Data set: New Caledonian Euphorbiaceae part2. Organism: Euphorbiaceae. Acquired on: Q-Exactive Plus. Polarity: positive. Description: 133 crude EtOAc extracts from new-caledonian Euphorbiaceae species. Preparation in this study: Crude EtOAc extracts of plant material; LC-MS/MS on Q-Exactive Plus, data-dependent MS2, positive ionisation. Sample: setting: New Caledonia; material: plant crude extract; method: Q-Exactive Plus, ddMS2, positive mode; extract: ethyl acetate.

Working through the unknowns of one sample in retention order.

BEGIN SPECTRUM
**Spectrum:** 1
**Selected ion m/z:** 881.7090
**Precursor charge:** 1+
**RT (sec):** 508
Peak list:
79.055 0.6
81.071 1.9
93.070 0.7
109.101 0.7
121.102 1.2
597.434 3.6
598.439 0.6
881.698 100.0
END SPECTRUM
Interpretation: Low-mass fragments fit 109.101 C8H13+, 93.070 C7H9+, 81.071 C6H9+, 79.055 C6H7+. Formula: undetermined. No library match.

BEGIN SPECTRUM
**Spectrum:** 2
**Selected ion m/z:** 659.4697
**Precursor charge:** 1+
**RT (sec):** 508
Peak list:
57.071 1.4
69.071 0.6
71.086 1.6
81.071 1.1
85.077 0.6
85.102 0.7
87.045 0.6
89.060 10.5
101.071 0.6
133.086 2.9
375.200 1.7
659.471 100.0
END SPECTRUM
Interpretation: Low-mass fragments fit 101.071 C4H9N2O+, 89.060 C4H9O2+, 87.045 C4H7O2+, 85.102 C6H13+, 85.077 C4H9N2+, 81.071 C6H9+, 71.086 C5H11+, 69.071 C5H9+, 57.071 C4H9+. Often a marker: 89.060 (polyethylene glycol unit); isomers are possible. Formula: undetermined. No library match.

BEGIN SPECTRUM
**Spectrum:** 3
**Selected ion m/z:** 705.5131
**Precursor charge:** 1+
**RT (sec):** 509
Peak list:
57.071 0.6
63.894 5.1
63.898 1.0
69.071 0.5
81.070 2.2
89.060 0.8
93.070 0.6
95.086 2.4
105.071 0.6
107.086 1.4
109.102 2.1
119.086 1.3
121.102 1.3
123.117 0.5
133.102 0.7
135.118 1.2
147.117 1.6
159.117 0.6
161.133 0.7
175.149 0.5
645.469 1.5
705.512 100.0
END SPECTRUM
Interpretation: Low-mass fragments fit 161.133 C12H17+, 159.117 C12H15+, 147.117 C11H15+, 119.086 C9H11+, 109.102 C8H13+, 107.086 C8H11+, 105.071 C8H9+, 95.086 C7H11+, 93.070 C7H9+, 89.060 C4H9O2+, 81.070 C6H9+, 69.071 C5H9+, 57.071 C4H9+. Often a marker: 89.060 (polyethylene glycol unit); isomers are possible. Formula: undetermined. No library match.
